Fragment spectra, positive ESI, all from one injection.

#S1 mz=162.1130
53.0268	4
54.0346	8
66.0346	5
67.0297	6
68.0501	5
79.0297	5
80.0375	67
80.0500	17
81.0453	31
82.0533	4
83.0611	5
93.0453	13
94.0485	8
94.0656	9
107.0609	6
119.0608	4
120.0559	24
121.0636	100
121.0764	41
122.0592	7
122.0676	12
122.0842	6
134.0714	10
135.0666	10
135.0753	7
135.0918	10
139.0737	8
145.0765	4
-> Composition C7H16NO3+; not identified further. This scan alone may not settle the call. Some main peaks are unassigned, so the spectrum may be mixed. RT 720 s.

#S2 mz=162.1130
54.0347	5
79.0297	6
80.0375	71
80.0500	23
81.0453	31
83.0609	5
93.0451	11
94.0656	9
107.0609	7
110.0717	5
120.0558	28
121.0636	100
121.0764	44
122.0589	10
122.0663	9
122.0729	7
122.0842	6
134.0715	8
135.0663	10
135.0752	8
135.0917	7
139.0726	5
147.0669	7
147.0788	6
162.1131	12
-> Composition C7H16NO3+; not identified further. This scan alone may not settle the call. Some main peaks are unassigned, so the spectrum may be mixed. RT 721 s.

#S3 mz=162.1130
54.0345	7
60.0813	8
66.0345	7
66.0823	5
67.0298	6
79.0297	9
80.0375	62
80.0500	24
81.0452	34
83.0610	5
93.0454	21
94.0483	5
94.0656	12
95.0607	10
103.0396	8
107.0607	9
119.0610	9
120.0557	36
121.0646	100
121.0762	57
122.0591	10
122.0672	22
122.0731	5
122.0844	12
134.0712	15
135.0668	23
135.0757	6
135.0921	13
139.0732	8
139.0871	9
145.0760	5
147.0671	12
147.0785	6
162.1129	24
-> Composition C7H16NO3+; not identified further. This scan alone may not settle the call. Some main peaks are unassigned, so the spectrum may be mixed. RT 722 s.

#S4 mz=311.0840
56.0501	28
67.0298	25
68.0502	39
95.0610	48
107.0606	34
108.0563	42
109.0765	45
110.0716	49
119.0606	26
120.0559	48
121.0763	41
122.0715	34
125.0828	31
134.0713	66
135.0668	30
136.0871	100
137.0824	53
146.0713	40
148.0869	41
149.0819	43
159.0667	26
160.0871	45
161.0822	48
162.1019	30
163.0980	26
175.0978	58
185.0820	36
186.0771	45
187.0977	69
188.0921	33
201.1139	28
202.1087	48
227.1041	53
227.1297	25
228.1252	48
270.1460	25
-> Low-mass fragments fit 109.0765 C6H9N2+, 95.0610 C5H7N2+, 68.0502 C4H6N+, 67.0298 C3H3N2+, 56.0501 C3H6N+. No formula scored well. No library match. RT 722 s.

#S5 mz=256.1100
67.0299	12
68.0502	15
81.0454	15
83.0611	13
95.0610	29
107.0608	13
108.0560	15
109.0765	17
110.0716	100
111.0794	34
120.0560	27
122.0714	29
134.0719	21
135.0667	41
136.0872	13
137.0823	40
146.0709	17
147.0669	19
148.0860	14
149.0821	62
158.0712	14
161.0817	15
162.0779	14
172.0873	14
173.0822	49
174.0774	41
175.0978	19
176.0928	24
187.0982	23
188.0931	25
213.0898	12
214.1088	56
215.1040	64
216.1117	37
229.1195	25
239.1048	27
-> Reads as inorganic or metal-containing ion. This scan alone may not settle the call. RT 723 s.

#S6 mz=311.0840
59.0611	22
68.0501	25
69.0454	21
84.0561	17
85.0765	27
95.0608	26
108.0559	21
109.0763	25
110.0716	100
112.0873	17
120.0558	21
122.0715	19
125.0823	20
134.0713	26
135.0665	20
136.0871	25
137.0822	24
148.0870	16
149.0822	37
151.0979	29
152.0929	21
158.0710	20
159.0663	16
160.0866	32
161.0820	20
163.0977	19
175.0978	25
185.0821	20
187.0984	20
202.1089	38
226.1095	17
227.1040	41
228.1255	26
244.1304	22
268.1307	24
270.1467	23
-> Low-mass fragments fit 160.0866 C9H10N3+, 109.0763 C6H9N2+, 95.0608 C5H7N2+, 85.0765 C4H9N2+, 69.0454 C3H5N2+, 68.0501 C4H6N+, 59.0611 C2H7N2+. No formula scored well. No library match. RT 723 s.

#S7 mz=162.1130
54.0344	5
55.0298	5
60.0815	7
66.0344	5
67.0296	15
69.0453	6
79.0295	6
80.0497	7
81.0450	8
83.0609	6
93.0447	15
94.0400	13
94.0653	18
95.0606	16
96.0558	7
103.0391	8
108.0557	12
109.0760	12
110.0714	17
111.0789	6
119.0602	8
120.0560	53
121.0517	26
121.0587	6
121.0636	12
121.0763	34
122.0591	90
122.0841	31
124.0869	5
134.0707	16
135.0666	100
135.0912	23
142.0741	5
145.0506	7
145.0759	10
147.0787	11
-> Composition C7H16NO3+; not identified further. This scan alone may not settle the call. RT 723 s.

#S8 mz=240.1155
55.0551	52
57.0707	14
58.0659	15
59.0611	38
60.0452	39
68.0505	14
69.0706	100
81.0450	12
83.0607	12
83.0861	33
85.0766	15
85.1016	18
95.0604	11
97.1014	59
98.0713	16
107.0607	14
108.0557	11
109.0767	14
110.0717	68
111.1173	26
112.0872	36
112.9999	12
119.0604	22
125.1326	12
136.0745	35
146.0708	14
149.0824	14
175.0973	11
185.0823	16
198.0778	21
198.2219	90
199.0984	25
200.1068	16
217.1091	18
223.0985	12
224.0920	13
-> Low-mass fragments fit 125.1326 C9H17+, 119.0604 C7H7N2+, 111.1173 C8H15+, 109.0767 C6H9N2+, 97.1014 C7H13+, 95.0604 C5H7N2+, 85.1016 C6H13+, 85.0766 C4H9N2+, 83.0861 C6H11+, 83.0607 C4H7N2+, 81.0450 C4H5N2+, 69.0706 C5H9+, 68.0505 C4H6N+, 60.0452 C2H6NO+, 59.0611 C2H7N2+, 58.0659 C3H8N+, 57.0707 C4H9+, 55.0551 C4H7+. No formula scored well. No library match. RT 723 s.

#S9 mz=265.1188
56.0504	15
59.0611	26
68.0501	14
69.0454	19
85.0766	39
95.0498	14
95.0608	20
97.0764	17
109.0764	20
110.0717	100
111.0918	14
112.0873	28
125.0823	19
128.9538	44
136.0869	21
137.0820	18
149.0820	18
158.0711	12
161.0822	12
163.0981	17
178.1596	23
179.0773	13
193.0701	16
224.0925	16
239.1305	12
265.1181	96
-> Tentative composition C13H17N2O4+. This scan alone may not settle the call. RT 723 s.
Peak formulas, by exact mass: m/z 56.0504 C3H6N+; m/z 59.0611 C2H7N2+; m/z 68.0501 C4H6N+; m/z 69.0454 C3H5N2+; m/z 85.0766 C4H9N2+; m/z 95.0498 C6H7O+; m/z 95.0608 C5H7N2+; m/z 97.0764 C5H9N2+; m/z 109.0764 C6H9N2+; m/z 111.0918 C6H11N2+; m/z 137.0820 C5H13O4+; m/z 149.0820 C6H13O4+; m/z 224.0925 C11H14NO4+ loss of C2H3N; m/z 265.1181 C13H17N2O4+ precursor

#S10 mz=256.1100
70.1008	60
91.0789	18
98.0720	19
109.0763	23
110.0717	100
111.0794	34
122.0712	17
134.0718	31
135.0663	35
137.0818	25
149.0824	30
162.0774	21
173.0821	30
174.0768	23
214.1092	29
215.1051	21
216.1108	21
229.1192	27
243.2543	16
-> Reads as inorganic or metal-containing ion. This scan alone may not settle the call. RT 723 s.

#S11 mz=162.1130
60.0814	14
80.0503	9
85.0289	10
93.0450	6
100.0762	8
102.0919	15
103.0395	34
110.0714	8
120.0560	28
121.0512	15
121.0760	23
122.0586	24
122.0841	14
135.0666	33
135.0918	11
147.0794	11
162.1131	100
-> Composition C7H16NO3+; not identified further. RT 724 s.

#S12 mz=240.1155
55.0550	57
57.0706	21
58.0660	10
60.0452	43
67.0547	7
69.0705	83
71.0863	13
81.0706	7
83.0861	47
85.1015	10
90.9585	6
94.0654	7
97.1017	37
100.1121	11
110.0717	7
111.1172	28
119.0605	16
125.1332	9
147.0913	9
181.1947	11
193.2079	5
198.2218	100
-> C13H19ClNO+; most likely C13H18ClNO as [M+H]+. No structure assigned. This scan alone may not settle the call. RT 724 s.
Peak formulas, by exact mass: m/z 55.0550 C4H7+; m/z 57.0706 C4H9+; m/z 58.0660 C3H8N+; m/z 60.0452 C2H6NO+; m/z 67.0547 C5H7+; m/z 69.0705 C5H9+; m/z 71.0863 C5H11+; m/z 81.0706 C6H9+; m/z 83.0861 C6H11+; m/z 85.1015 C6H13+; m/z 94.0654 C6H8N+; m/z 97.1017 C7H13+; m/z 100.1121 C6H14N+; m/z 111.1172 C8H15+; m/z 125.1332 C9H17+

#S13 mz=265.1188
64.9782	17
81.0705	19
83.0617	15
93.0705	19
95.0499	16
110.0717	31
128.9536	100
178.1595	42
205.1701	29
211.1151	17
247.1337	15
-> Composition C13H17N2O4+; not identified further. This scan alone may not settle the call. RT 724 s.

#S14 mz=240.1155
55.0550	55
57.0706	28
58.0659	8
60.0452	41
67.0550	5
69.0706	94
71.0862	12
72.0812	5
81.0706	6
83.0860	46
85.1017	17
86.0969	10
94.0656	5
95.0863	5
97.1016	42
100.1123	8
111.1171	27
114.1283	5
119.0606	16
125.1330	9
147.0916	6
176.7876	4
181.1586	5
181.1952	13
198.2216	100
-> C13H19ClNO+; most likely C13H18ClNO as [M+H]+. No structure assigned. This scan alone may not settle the call. RT 724 s.
Peak formulas, by exact mass: m/z 55.0550 C4H7+; m/z 57.0706 C4H9+; m/z 58.0659 C3H8N+; m/z 60.0452 C2H6NO+; m/z 67.0550 C5H7+; m/z 69.0706 C5H9+; m/z 71.0862 C5H11+; m/z 72.0812 C4H10N+; m/z 81.0706 C6H9+; m/z 83.0860 C6H11+; m/z 85.1017 C6H13+; m/z 86.0969 C5H12N+; m/z 94.0656 C6H8N+; m/z 95.0863 C7H11+; m/z 97.1016 C7H13+; m/z 100.1123 C6H14N+; m/z 111.1171 C8H15+; m/z 114.1283 C7H16N+; m/z 125.1330 C9H17+

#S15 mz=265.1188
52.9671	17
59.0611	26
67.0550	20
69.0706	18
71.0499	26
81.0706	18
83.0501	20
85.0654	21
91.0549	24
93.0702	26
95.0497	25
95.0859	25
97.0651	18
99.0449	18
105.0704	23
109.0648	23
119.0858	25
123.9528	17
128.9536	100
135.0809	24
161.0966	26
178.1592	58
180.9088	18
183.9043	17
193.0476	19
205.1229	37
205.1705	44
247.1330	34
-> Tentative composition C13H17N2O4+. This scan alone may not settle the call. RT 724 s.
Peak formulas, by exact mass: m/z 59.0611 C2H7N2+; m/z 67.0550 C5H7+; m/z 69.0706 C5H9+; m/z 71.0499 C4H7O+; m/z 81.0706 C6H9+; m/z 83.0501 C5H7O+; m/z 85.0654 C5H9O+; m/z 91.0549 C7H7+; m/z 93.0702 C7H9+; m/z 95.0497 C6H7O+; m/z 95.0859 C7H11+; m/z 97.0651 C6H9O+; m/z 99.0449 C5H7O2+; m/z 105.0704 C8H9+; m/z 109.0648 C7H9O+; m/z 119.0858 C9H11+; m/z 135.0809 C9H11O+; m/z 161.0966 C11H13O+

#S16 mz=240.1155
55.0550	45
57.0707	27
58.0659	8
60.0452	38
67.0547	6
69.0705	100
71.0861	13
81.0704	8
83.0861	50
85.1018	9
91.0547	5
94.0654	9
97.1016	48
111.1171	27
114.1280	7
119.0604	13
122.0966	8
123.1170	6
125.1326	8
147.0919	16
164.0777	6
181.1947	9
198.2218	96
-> C13H19ClNO+; most likely C13H18ClNO as [M+H]+. No structure assigned. This scan alone may not settle the call. RT 725 s.
Peak formulas, by exact mass: m/z 55.0550 C4H7+; m/z 57.0707 C4H9+; m/z 58.0659 C3H8N+; m/z 60.0452 C2H6NO+; m/z 67.0547 C5H7+; m/z 69.0705 C5H9+; m/z 71.0861 C5H11+; m/z 81.0704 C6H9+; m/z 83.0861 C6H11+; m/z 85.1018 C6H13+; m/z 91.0547 C7H7+; m/z 94.0654 C6H8N+; m/z 97.1016 C7H13+; m/z 111.1171 C8H15+; m/z 114.1280 C7H16N+; m/z 122.0966 C8H12N+; m/z 123.1170 C9H15+; m/z 125.1326 C9H17+

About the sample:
Source given for the study: chemicals
Mass spectrometer: Q Exactive Plus
Study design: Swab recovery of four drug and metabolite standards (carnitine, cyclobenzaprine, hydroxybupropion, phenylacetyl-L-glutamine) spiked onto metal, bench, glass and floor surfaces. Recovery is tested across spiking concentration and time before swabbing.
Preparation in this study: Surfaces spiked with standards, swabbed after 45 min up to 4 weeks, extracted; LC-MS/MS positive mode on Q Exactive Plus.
Material: phenylacetyl L-glutamine
Setting: Glass surface
Dose: 10 uM
Time: 10080 min
Title: Swabbing Project Massive Documents data
MassIVE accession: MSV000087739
